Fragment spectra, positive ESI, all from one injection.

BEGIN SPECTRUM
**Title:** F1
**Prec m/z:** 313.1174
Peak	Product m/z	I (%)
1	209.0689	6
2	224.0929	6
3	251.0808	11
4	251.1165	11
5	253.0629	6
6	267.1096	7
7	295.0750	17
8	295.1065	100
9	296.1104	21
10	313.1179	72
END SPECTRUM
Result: Ion formula probably C17H17N2O4+. (p = 0.56). Retention time: 168 s.
Assigned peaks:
  251.0808 C15H11N2O2+
  251.1165 C16H15N2O+
  295.1065 C17H15N2O3+
  313.1179 C17H17N2O4+ (precursor)

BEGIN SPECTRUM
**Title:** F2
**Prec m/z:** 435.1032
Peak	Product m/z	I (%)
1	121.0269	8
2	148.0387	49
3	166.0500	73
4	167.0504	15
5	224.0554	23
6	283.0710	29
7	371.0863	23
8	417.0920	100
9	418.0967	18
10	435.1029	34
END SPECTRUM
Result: Ion formula probably C19H19N2O10+. (p = 0.78). Retention time: 169 s.
Assigned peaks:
  148.0387 C8H6NO2+
  166.0500 C8H8NO3+
  224.0554 C10H10NO5+
  283.0710 C15H11N2O4+
  371.0863 C18H15N2O7+
  417.0920 C19H17N2O9+
  435.1029 C19H19N2O10+ (precursor)

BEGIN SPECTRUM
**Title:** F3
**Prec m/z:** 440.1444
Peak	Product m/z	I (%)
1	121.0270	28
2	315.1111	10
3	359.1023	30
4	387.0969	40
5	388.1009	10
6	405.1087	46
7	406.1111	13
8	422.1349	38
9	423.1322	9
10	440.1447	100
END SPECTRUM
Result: C22H22N3O7+; most likely C22H21N3O7 as [M+H]+. No structure assigned. (p = 0.76). Retention time: 173 s.
Assigned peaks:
  121.0270 C5H3N3O+•
  315.1111 C20H15N2O2+
  359.1023 C21H15N2O4+
  387.0969 C22H15N2O5+
  405.1087 C22H17N2O6+
  422.1349 C22H20N3O6+
  440.1447 C22H22N3O7+ (precursor)

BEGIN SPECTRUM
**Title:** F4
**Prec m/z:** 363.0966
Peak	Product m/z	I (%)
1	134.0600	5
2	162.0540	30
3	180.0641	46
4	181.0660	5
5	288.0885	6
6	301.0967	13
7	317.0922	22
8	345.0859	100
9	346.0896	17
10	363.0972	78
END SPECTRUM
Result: C20H15N2O5+; most likely C20H14N2O5 as [M+H]+. No structure assigned. (p = 0.88). Retention time: 176 s.
Assigned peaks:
  134.0600 C8H8NO+
  162.0540 C9H8NO2+
  301.0967 C19H13N2O2+
  317.0922 C19H13N2O3+
  345.0859 C20H13N2O4+
  363.0972 C20H15N2O5+ (precursor)

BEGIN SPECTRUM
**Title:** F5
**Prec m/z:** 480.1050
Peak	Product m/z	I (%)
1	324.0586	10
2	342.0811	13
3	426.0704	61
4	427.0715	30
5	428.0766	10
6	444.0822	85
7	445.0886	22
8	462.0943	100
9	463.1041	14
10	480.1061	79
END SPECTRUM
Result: Mass differences fit H2O to 462.0943, 2 H2O to 444.0822, 3 H2O to 426.0704. Retention time: 177 s.

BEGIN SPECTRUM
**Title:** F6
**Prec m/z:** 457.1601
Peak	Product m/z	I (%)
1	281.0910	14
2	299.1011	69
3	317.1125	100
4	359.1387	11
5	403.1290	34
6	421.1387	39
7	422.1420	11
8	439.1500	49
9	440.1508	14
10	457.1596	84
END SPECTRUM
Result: Ion formula probably C23H25N2O8+. (p = 0.66). Retention time: 179 s.
Assigned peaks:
  281.0910 C16H13N2O3+
  299.1011 C16H15N2O4+
  317.1125 C16H17N2O5+
  359.1387 C22H19N2O3+
  403.1290 C23H19N2O5+
  421.1387 C23H21N2O6+
  439.1500 C23H23N2O7+
  457.1596 C23H25N2O8+ (precursor)

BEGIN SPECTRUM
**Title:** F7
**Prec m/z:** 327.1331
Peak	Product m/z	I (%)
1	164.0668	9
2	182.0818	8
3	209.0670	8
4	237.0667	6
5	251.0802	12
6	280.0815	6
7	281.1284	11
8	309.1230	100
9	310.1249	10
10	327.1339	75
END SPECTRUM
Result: C18H19N2O4+; most likely C18H18N2O4 as [M+H]+. No structure assigned. (p = 0.87). Retention time: 182 s.
Assigned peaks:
  182.0818 C9H12NO3+
  237.0667 C14H9N2O2+
  251.0802 C15H11N2O2+
  281.1284 C17H17N2O2+
  309.1230 C18H17N2O3+
  327.1339 C18H19N2O4+ (precursor)

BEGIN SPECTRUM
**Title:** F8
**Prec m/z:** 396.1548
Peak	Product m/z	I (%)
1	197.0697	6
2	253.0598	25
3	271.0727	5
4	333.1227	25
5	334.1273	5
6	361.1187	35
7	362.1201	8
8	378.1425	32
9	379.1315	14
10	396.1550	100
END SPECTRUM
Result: C21H22N3O5+; most likely C21H21N3O5 as [M+H]+. No structure assigned. (p = 0.83). Retention time: 183 s.
Assigned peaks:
  197.0697 C12H9N2O+
  253.0598 C14H9N2O3+
  333.1227 C20H17N2O3+
  361.1187 C21H17N2O4+
  378.1425 C21H20N3O4+
  396.1550 C21H22N3O5+ (precursor)

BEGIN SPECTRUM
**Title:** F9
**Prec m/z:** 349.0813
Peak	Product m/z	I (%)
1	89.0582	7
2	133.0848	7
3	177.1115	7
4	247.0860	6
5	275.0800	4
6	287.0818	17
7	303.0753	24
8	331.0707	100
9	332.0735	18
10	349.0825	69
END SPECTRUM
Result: C19H13N2O5+; most likely C19H12N2O5 as [M+H]+. No structure assigned. (p = 0.86). Retention time: 184 s.
Assigned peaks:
  247.0860 C16H11N2O+
  275.0800 C17H11N2O2+
  287.0818 C18H11N2O2+
  303.0753 C18H11N2O3+
  331.0707 C19H11N2O4+
  349.0825 C19H13N2O5+ (precursor)

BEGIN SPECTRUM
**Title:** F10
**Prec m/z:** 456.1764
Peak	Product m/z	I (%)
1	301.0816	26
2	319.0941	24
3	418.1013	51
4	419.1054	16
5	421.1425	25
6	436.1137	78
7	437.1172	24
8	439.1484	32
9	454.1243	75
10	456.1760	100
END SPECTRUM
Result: Ion formula probably C23H26N3O7+. Retention time: 185 s.

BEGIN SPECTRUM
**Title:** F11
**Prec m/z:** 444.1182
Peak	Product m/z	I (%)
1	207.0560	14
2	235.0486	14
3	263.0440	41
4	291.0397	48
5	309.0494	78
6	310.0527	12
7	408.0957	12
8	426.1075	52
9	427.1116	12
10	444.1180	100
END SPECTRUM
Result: Mass differences fit H2O to 426.1075, 2 H2O to 408.0957. Retention time: 186 s.

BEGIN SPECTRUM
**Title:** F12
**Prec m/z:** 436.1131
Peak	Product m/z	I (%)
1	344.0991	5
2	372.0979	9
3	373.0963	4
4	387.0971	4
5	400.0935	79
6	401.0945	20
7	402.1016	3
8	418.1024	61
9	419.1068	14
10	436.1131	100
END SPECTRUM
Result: Mass differences fit H2O to 418.1024, CH2O2 + H2O to 372.0979. Retention time: 186 s.

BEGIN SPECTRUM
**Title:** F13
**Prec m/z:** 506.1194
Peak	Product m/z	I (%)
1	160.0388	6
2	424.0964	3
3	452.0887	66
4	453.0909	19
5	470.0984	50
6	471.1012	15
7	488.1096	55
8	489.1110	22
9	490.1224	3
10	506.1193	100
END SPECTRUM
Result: Mass differences fit H2O to 488.1096, 2 H2O to 470.0984, 3 H2O to 452.0887. Retention time: 188 s.

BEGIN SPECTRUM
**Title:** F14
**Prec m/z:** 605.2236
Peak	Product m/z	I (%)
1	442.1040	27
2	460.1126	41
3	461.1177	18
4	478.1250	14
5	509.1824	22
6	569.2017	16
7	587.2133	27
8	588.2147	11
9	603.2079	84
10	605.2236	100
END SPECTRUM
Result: Ranked ion formulas (unconfirmed): C31H33N4O9+, score 0.20; C29H32F3N4O7+, score 0.20. Mass differences fit H2O to 587.2133, 2 H2O to 569.2017. Retention time: 190 s.

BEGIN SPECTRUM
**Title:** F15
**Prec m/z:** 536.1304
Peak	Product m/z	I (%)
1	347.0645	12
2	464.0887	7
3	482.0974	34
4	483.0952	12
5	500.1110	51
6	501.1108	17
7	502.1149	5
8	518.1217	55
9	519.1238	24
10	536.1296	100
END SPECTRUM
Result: Ranked ion formulas (unconfirmed): C21H25F3N3O8S+, score 0.14. Mass differences fit 3 H2O to 482.0974. Retention time: 193 s.

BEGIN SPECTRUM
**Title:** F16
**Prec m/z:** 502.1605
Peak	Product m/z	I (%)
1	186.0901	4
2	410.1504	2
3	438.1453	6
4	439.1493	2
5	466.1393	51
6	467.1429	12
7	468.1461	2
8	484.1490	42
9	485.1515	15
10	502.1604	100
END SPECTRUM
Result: Mass differences fit H2O to 484.1490, 2 H2O to 466.1393, CH2O2 + H2O to 438.1453. Retention time: 194 s.

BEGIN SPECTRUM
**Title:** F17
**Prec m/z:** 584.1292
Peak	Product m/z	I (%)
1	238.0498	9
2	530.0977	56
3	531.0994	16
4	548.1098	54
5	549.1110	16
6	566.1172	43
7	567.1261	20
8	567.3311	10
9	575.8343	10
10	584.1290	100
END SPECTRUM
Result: Ion formula probably C30H22N3O10+. (p = 0.55). Retention time: 196 s.
Assigned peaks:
  238.0498 C14H8NO3+
  530.0977 C30H16N3O7+
  548.1098 C30H18N3O8+
  566.1172 C30H20N3O9+
  567.1261 C30H21N3O9+•
  584.1290 C30H22N3O10+ (precursor)

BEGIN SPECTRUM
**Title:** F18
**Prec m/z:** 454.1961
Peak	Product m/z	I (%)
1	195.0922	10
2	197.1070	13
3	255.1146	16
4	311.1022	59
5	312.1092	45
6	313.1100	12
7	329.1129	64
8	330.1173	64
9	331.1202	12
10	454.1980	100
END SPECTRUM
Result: No annotation. Retention time: 196 s.

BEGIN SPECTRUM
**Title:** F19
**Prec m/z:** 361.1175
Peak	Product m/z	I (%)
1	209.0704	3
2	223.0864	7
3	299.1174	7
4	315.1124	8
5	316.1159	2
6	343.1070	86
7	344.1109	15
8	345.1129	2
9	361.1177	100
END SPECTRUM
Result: C21H17N2O4+; most likely C21H16N2O4 as [M+H]+. No structure assigned. (p = 0.86). Retention time: 196 s.
Assigned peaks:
  223.0864 C14H11N2O+
  299.1174 C20H15N2O+
  315.1124 C20H15N2O2+
  343.1070 C21H15N2O3+
  361.1177 C21H17N2O4+ (precursor)

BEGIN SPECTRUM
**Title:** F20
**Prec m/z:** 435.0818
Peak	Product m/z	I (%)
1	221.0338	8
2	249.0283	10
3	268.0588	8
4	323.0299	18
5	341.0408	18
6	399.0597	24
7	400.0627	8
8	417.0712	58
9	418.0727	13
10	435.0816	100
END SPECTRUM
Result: Ranked ion formulas (unconfirmed): C22H15N2O8+, score 0.48. Mass differences fit H2O to 417.0712, 2 H2O to 399.0597. Retention time: 200 s.

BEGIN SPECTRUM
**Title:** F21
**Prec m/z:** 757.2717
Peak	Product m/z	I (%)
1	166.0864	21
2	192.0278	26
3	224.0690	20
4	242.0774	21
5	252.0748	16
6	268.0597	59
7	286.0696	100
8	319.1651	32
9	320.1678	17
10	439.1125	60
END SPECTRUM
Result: Ranked ion formulas (unconfirmed): C42H42N2NaO10+, score 0.10. Retention time: 201 s.

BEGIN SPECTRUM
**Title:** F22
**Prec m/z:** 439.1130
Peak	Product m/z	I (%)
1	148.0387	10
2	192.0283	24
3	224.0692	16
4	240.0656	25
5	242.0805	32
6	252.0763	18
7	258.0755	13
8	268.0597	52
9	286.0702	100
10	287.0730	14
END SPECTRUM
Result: Ranked ion formulas (unconfirmed): C14H23N4O10S+, score 0.09. Retention time: 202 s.

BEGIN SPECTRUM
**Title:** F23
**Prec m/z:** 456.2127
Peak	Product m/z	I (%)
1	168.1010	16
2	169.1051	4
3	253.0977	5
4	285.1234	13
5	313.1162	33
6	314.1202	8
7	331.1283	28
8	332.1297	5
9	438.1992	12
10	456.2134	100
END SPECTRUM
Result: C24H30N3O6+; most likely C24H29N3O6 as [M+H]+. No structure assigned. (p = 0.87). Retention time: 203 s.
Assigned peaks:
  168.1010 C9H14NO2+
  253.0977 C15H13N2O2+
  285.1234 C16H17N2O3+
  313.1162 C17H17N2O4+
  331.1283 C17H19N2O5+
  438.1992 C24H28N3O5+
  456.2134 C24H30N3O6+ (precursor)

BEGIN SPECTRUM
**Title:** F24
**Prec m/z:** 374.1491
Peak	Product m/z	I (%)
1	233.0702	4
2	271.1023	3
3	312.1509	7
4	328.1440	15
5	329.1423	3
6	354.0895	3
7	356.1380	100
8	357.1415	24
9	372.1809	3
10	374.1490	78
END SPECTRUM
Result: Ranked ion formulas (unconfirmed): C22H20N3O3+, score 0.89; C19H21FN3O4+, score 0.09. The first would be C22H19N3O3 as [M+H]+. Under C22H20N3O3+: fragment formulas: 356.1380 C22H18N3O2+, 328.1440 C21H18N3O+, 312.1509 C21H18N3+. Mass differences fit H2O to 356.1380, CH2O2 to 328.1440. Retention time: 205 s.

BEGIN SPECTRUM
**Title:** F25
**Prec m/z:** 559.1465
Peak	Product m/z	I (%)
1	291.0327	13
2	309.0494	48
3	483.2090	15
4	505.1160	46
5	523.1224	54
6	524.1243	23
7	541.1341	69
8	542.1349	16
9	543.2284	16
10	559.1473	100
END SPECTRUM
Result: Ion formula probably C28H23N4O9+. (p = 0.57). Retention time: 206 s.
Assigned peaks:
  309.0494 C16H9N2O5+
  505.1160 C28H17N4O6+
  523.1224 C28H19N4O7+
  541.1341 C28H21N4O8+
  559.1473 C28H23N4O9+ (precursor)

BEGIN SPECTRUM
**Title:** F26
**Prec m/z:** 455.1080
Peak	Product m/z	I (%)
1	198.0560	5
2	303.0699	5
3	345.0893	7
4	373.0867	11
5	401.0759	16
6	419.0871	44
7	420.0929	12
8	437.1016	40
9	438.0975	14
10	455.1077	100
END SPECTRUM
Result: Mass differences fit 2 H2O to 419.0871, 3 H2O to 401.0759. Retention time: 211 s.

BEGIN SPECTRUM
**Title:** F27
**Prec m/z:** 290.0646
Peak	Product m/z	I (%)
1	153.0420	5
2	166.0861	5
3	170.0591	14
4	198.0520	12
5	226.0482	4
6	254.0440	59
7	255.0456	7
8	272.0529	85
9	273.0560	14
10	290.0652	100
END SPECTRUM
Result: Mass differences fit H2O to 272.0529, 2 H2O to 254.0440. Retention time: 213 s.

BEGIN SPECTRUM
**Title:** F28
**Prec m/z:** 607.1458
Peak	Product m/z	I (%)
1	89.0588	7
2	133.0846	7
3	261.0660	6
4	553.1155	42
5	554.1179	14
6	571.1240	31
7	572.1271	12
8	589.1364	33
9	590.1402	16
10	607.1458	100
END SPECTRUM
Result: Mass differences fit H2O to 589.1364, 2 H2O to 571.1240, 3 H2O to 553.1155. Small ions: 89.0588 C4H9O2+. Retention time: 215 s.

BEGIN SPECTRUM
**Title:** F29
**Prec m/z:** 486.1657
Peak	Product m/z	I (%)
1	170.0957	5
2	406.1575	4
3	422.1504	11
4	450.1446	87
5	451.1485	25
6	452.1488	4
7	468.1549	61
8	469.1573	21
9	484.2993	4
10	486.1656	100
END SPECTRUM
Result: Ion formula probably C27H24N3O6+. (p = 0.66). Retention time: 215 s.
Assigned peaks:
  170.0957 C12H12N+
  422.1504 C26H20N3O3+
  450.1446 C27H20N3O4+
  468.1549 C27H22N3O5+
  486.1656 C27H24N3O6+ (precursor)

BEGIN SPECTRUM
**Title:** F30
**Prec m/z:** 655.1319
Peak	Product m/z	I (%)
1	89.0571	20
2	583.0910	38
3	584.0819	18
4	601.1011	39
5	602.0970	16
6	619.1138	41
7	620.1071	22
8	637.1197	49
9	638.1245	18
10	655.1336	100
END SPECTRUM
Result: Mass differences fit H2O to 637.1197, 3 H2O to 601.1011. Retention time: 217 s.

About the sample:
Species: Homo sapiens
Acquired on: maXis
Study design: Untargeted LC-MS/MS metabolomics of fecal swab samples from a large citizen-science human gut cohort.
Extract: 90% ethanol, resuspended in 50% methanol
Clinical group: unhealthy (not otherwise specified)
Material: feces
Study: AmericanGut3K dataset
MassIVE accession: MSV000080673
